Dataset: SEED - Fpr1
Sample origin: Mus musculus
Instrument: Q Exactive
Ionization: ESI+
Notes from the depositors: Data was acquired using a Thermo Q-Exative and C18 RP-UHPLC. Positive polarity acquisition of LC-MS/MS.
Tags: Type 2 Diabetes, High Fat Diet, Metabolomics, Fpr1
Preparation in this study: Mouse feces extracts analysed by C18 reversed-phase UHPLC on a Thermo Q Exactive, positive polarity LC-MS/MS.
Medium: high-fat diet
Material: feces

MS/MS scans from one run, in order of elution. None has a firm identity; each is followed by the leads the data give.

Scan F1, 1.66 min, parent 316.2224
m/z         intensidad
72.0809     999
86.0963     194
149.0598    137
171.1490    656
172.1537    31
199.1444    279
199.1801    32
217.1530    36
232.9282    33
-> [M+H]+ of C15H29N3O4; a weak lead is CC(C)C(N)C(=O)NC(C(=O)NC(C(=O)O)C(C)C)C(C)C or something close to it. Likely class: Polypeptides.
Peak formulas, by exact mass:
- 72.0809 C4H10N+
- 86.0963 C5H12N+
- 149.0598 C9H9O2+
- 171.1490 C9H19N2O+
- 199.1444 C10H19N2O2+
Structure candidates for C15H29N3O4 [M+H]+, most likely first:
- CC(C)C(N)C(=O)NC(C(=O)NC(C(=O)O)C(C)C)C(C)C: 70%
- something else: 30%

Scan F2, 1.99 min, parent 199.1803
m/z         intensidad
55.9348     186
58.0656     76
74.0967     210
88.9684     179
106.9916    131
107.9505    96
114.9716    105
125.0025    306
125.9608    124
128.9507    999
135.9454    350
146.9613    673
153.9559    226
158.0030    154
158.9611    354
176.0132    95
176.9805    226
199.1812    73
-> Ion formula probably C11H23N2O+. This spectrum alone may not be enough to confirm it. Much of the strong signal is not assigned to this ion.

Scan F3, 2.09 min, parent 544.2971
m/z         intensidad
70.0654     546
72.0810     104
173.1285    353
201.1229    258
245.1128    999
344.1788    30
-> Ion formula probably C24H42N5O9+. This ion alone may not settle the call.
Peak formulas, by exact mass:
- 70.0654 C4H8N+
- 72.0810 C4H10N+
- 173.1285 C8H17N2O2+
- 201.1229 C9H17N2O3+
- 245.1128 C10H17N2O5+

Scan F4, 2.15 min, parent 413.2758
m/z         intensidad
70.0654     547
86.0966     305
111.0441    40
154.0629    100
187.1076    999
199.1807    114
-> [M+H]+ of C20H36N4O5; a weak lead is CCC(C)C(NC(=O)C(N)CC(C)C)C(=O)N1CCCC1C(=O)NC(C)C(=O)O or something close to it.
Peak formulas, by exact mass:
- 70.0654 C4H8N+
- 86.0966 C5H12N+
- 111.0441 C6H7O2+
- 187.1076 C8H15N2O3+
- 199.1807 C11H23N2O+
Structure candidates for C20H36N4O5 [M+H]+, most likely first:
- CCC(C)C(NC(=O)C(N)CC(C)C)C(=O)N1CCCC1C(=O)NC(C)C(=O)O: 18%
- CCC(C)C(N)C(=O)NC(C(=O)N1CCCC1C(=O)NC(C)C(=O)O)C(C)CC (in silico): 6%
- something else: 76%

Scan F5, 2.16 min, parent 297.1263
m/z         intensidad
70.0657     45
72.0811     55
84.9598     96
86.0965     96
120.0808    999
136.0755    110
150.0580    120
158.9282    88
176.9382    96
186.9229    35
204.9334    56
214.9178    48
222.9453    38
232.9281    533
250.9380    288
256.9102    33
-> [M+H]+ of C14H20N2O3S; probably H-Phe-Met-OH, CSCCC(NC(=O)C(N)Cc1ccccc1)C(=O)O or a near isomer.
Peak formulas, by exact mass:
- 70.0657 C4H8N+
- 72.0811 C4H10N+
- 86.0965 C5H12N+
- 120.0808 C8H10N+
- 136.0755 C8H10NO+
- 150.0580 C5H12NO2S+
Structure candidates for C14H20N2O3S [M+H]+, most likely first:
- H-Phe-Met-OH, CSCCC(NC(=O)C(N)Cc1ccccc1)C(=O)O: 71%
- something else: 29%

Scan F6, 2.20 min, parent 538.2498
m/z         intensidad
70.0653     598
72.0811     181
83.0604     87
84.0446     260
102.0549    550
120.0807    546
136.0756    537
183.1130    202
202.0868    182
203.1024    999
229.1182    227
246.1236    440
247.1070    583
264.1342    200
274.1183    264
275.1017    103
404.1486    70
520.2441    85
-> Likely formula C24H35N5O9 ([M+H]+, ion C24H36N5O9+). A better scan would help confirm this.
Peak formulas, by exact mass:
- 70.0653 C4H8N+
- 72.0811 C4H10N+
- 83.0604 C4H7N2+
- 84.0446 C4H6NO+
- 102.0549 C4H8NO2+
- 120.0807 C8H10N+
- 136.0756 C8H10NO+
- 183.1130 C9H15N2O2+
- 202.0868 C12H12NO2+
- 203.1024 C8H15N2O4+
- 229.1182 C10H17N2O4+
- 246.1236 C13H16N3O2+
- 247.1070 C13H15N2O3+
- 264.1342 C13H18N3O3+
- 274.1183 C14H16N3O3+
- 275.1017 C14H15N2O4+

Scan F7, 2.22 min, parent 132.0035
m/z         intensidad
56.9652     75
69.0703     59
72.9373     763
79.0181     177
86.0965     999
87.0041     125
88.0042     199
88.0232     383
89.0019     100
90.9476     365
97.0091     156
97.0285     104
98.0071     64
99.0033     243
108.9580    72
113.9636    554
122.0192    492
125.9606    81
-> No confident formula. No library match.

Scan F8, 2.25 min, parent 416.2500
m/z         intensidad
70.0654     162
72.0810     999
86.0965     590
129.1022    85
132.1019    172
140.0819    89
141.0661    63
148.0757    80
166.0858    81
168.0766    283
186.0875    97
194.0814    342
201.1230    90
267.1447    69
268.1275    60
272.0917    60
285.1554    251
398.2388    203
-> Likely formula C18H33N5O6 ([M+H]+, ion C18H34N5O6+).
Peak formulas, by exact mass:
- 70.0654 C4H8N+
- 72.0810 C4H10N+
- 86.0965 C5H12N+
- 129.1022 C6H13N2O+
- 132.1019 C6H14NO2+
- 140.0819 C6H10N3O+
- 141.0661 C6H9N2O2+
- 148.0757 C9H10NO+
- 166.0858 C9H12NO2+
- 168.0766 C7H10N3O2+
- 186.0875 C7H12N3O3+
- 194.0814 C10H12NO3+
- 201.1230 C9H17N2O3+
- 267.1447 C12H19N4O3+
- 285.1554 C12H21N4O4+
- 398.2388 C18H32N5O5+

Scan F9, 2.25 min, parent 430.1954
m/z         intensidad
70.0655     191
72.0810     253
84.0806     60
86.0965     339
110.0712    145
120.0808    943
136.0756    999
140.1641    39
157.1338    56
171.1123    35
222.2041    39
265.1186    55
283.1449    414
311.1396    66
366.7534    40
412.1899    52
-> [M+H]+ of C22H27N3O6; a weak lead is Phe-Tyr-Thr, CC(O)C(NC(=O)C(Cc1ccc(O)cc1)NC(=O)C(N)Cc1ccccc1)C(=O)O or something close to it.
Peak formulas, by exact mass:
- 70.0655 C4H8N+
- 72.0810 C4H10N+
- 84.0806 C5H10N+
- 86.0965 C5H12N+
- 110.0712 C5H8N3+
- 120.0808 C8H10N+
- 136.0756 C8H10NO+
- 157.1338 C8H17N2O+
- 265.1186 C13H17N2O4+
- 283.1449 C17H19N2O2+
- 311.1396 C18H19N2O3+
Structure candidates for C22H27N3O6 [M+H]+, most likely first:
- Phe-Tyr-Thr, CC(O)C(NC(=O)C(Cc1ccc(O)cc1)NC(=O)C(N)Cc1ccccc1)C(=O)O: 14%
- Tyr-Phe-Thr, CC(O)C(NC(=O)C(Cc1ccccc1)NC(=O)C(N)Cc1ccc(O)cc1)C(=O)O: 4%
- something else: 82%

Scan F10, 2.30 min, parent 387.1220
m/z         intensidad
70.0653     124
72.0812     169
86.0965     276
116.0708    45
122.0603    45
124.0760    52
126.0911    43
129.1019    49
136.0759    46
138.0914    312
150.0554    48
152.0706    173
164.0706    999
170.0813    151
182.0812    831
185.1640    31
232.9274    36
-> Candidate ion formulas, none certain: C16H23N2O7S+ 0.77. The first would be C16H22N2O7S as [M+H]+. Under C16H23N2O7S+: fragments: 182.0812 C9H12NO3+, 170.0813 C8H12NO3+, 164.0706 C9H10NO2+, 152.0706 C8H10NO2+, 150.0554 C8H8NO2+, 138.0914 C8H12NO+, 136.0759 C8H10NO+, 129.1019 C6H13N2O+, 126.0911 C7H12NO+, 124.0760 C7H10NO+, 122.0603 C7H8NO+, 116.0708 C5H10NO2+, 86.0965 C5H12N+, 72.0812 C4H10N+, 70.0653 C4H8N+. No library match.

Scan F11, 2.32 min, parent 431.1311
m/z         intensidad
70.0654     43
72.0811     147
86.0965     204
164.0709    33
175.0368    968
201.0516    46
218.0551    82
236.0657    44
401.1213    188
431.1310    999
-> Precursor loses CH2O to 401.1213. Fragments with one fitting formula: 86.0965 C5H12N+, 72.0811 C4H10N+. Possible markers: 86.0965 (leucine or isoleucine immonium). No confident formula. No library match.

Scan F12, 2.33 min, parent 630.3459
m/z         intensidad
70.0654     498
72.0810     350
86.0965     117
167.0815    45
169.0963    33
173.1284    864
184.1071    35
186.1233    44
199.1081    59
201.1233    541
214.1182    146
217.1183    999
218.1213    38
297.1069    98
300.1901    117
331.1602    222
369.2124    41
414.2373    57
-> Fragments with one fitting formula: 173.1284 C8H17N2O2+, 86.0965 C5H12N+, 72.0810 C4H10N+, 70.0654 C4H8N+. Possible markers: 70.0654 (proline immonium). No confident formula. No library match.

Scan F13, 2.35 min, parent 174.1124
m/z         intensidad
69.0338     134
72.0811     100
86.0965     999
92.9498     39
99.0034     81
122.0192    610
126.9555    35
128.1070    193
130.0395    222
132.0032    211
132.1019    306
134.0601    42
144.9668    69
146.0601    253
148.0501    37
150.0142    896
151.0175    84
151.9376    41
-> Likely formula C8H15NO3 ([M+H]+, ion C8H16NO3+). Much of the strong signal is not assigned to this ion.

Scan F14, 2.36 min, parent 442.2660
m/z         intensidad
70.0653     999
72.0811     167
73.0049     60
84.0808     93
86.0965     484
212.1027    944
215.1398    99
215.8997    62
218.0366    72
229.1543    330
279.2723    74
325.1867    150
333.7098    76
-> Ion formula probably C20H36N5O6+. This ion alone may not settle the call.
Peak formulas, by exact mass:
- 70.0653 C4H8N+
- 72.0811 C4H10N+
- 84.0808 C5H10N+
- 86.0965 C5H12N+
- 212.1027 C9H14N3O3+
- 215.1398 C10H19N2O3+
- 229.1543 C11H21N2O3+
- 325.1867 C15H25N4O4+

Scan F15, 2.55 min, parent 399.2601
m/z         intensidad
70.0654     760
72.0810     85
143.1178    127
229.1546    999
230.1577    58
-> [M+H]+ of C19H34N4O5; a weak lead is CCC(C)C(NC(=O)C1CCCN1C(=O)C(NC(=O)C(C)N)C(C)C)C(=O)O or something close to it.
Peak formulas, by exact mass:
- 70.0654 C4H8N+
- 72.0810 C4H10N+
- 143.1178 C7H15N2O+
- 229.1546 C11H21N2O3+
Structure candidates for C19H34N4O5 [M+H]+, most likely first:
- CCC(C)C(NC(=O)C1CCCN1C(=O)C(NC(=O)C(C)N)C(C)C)C(=O)O: 36%
- CC(C)CC(NC(=O)C1CCCN1C(=O)C(NC(=O)C(C)N)C(C)C)C(=O)O (in silico): 3%
- something else: 61%

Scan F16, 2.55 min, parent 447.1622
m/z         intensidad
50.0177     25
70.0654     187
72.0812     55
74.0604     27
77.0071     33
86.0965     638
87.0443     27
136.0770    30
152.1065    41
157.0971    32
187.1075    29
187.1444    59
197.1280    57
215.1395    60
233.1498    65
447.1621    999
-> Fragments with one fitting formula: 157.0971 C7H13N2O2+, 86.0965 C5H12N+, 72.0812 C4H10N+, 70.0654 C4H8N+. Possible markers: 86.0965 (leucine or isoleucine immonium), 70.0654 (proline immonium). Candidate ion formulas, none certain: C19H23N6O7+ 0.15; C18H27N2O11+ 0.10. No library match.

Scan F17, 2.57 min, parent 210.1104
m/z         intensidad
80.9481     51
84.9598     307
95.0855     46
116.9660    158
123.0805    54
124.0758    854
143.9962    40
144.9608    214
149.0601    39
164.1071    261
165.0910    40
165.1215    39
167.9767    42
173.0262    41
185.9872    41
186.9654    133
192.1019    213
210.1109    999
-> Fragments with one fitting formula: 95.0855 C7H11+. No confident formula. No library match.

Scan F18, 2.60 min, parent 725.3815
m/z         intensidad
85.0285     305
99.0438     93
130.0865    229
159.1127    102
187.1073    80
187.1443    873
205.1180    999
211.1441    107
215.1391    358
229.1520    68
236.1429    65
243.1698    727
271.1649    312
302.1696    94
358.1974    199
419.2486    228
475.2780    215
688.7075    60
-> Fragments with one fitting formula: 159.1127 C7H15N2O2+, 130.0865 C6H12NO2+, 99.0438 C5H7O2+, 85.0285 C4H5O2+. No confident formula. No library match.

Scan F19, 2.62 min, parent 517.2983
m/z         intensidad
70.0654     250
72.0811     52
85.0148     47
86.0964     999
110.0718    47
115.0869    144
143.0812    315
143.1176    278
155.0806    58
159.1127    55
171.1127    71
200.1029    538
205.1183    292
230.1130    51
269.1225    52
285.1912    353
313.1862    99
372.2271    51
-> Ion formula probably C22H41N6O8+. This ion alone may not settle the call.
Peak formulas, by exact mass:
- 70.0654 C4H8N+
- 72.0811 C4H10N+
- 86.0964 C5H12N+
- 110.0718 C5H8N3+
- 115.0869 C5H11N2O+
- 143.0812 C6H11N2O2+
- 143.1176 C7H15N2O+
- 155.0806 C7H11N2O2+
- 159.1127 C7H15N2O2+
- 171.1127 C8H15N2O2+
- 200.1029 C8H14N3O3+
- 205.1183 C8H17N2O4+
- 230.1130 C9H16N3O4+
- 269.1225 C10H21O8+
- 285.1912 C13H25N4O3+
- 372.2271 C21H30N3O3+

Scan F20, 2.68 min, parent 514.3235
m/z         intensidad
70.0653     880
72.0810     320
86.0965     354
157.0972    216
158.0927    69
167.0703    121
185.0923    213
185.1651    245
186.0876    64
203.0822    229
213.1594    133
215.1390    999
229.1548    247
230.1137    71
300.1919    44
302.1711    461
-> Likely formula C24H43N5O7 ([M+H]+, ion C24H44N5O7+). A better scan would help confirm this.
Peak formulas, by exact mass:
- 70.0653 C4H8N+
- 72.0810 C4H10N+
- 86.0965 C5H12N+
- 157.0972 C7H13N2O2+
- 158.0927 C6H12N3O2+
- 167.0703 C9H11O3+
- 185.0923 C8H13N2O3+
- 185.1651 C10H21N2O+
- 186.0876 C7H12N3O3+
- 203.0822 C11H11N2O2+
- 213.1594 C11H21N2O2+
- 215.1390 C10H19N2O3+
- 229.1548 C11H21N2O3+
- 230.1137 C9H16N3O4+
- 300.1919 C14H26N3O4+
- 302.1711 C13H24N3O5+

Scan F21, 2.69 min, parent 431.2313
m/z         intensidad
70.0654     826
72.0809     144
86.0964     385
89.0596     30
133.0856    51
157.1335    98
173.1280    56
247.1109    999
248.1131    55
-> [M+H]+ of C19H34N4O5S; a weak lead is CSCCC(NC(=O)C1CCCN1C(=O)C(CC(C)C)NC(=O)C(C)N)C(=O)O or something close to it. Likely class: Polypeptides.
Peak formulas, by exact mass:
- 70.0654 C4H8N+
- 72.0809 C4H10N+
- 86.0964 C5H12N+
- 157.1335 C8H17N2O+
- 173.1280 C8H17N2O2+
- 247.1109 C10H19N2O3S+
Structure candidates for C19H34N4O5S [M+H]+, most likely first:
- CCC(C)C(NC(=O)C(C)N)C(=O)N1CCCC1C(=O)NC(CCSC)C(=O)O: 26%
- CSCCC(NC(=O)C1CCCN1C(=O)C(CC(C)C)NC(=O)C(C)N)C(=O)O: 16%
- something else: 58%

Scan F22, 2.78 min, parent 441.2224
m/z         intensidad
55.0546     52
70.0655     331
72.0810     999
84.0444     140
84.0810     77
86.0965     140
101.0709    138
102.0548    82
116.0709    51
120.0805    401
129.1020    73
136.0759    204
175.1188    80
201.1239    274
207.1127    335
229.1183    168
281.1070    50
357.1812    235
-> Fragments with one fitting formula: 136.0759 C8H10NO+, 129.1020 C6H13N2O+, 120.0805 C8H10N+, 116.0709 C5H10NO2+, 102.0548 C4H8NO2+, 101.0709 C4H9N2O+, 86.0965 C5H12N+, 84.0810 C5H10N+, 84.0444 C4H6NO+, 72.0810 C4H10N+, 70.0655 C4H8N+, 55.0546 C4H7+. Possible markers: 136.0759 (tyrosine immonium), 120.0805 (phenylalanine immonium), 70.0655 (proline immonium). Candidate ion formulas, none certain: C21H33N2O8+ 0.46. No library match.

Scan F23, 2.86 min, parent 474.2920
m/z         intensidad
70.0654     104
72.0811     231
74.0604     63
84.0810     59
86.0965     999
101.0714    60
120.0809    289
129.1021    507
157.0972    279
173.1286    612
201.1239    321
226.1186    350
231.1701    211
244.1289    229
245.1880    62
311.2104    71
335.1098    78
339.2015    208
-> Ion formula probably C21H40N5O7+.
Peak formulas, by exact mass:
- 70.0654 C4H8N+
- 72.0811 C4H10N+
- 74.0604 C3H8NO+
- 84.0810 C5H10N+
- 86.0965 C5H12N+
- 101.0714 C4H9N2O+
- 120.0809 C8H10N+
- 129.1021 C6H13N2O+
- 157.0972 C7H13N2O2+
- 173.1286 C8H17N2O2+
- 201.1239 C9H17N2O3+
- 226.1186 C10H16N3O3+
- 231.1701 C11H23N2O3+
- 244.1289 C10H18N3O4+
- 339.2015 C16H27N4O4+
Structure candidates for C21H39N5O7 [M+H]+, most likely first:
- CC(C)CC(NC(=O)C(NC(=O)C(N)CCCCN)C(C)C)C(=O)NC(CC(=O)O)C(=O)O: 10%
- something else: 90%

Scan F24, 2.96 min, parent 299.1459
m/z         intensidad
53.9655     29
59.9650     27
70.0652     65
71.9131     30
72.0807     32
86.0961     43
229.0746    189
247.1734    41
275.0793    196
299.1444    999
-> Fragments with one fitting formula: 86.0961 C5H12N+, 72.0807 C4H10N+, 70.0652 C4H8N+. Possible markers: 86.0961 (leucine or isoleucine immonium), 70.0652 (proline immonium). No confident formula. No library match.

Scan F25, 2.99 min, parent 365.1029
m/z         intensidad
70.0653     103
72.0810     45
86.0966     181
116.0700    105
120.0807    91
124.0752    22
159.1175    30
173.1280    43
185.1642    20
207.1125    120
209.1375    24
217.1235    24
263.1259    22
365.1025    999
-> Fragments with one fitting formula: 120.0807 C8H10N+, 116.0700 C5H10NO2+, 86.0966 C5H12N+, 72.0810 C4H10N+, 70.0653 C4H8N+. Possible markers: 120.0807 (phenylalanine immonium), 86.0966 (leucine or isoleucine immonium), 70.0653 (proline immonium). No confident formula. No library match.
